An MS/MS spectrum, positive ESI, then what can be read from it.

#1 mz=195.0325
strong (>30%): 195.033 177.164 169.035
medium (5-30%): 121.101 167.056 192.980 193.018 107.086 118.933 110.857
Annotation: Unassigned. tR 0.0 min.

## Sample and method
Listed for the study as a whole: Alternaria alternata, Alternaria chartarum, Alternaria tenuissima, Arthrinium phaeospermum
Acquired on: Q Exactive Plus
Preparation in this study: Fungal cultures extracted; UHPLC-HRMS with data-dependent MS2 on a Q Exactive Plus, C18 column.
Method: UHPLC-HRMS ddMS2 C18 Q Exactive Plus
Project: environmental fungi dataset 01
Accession: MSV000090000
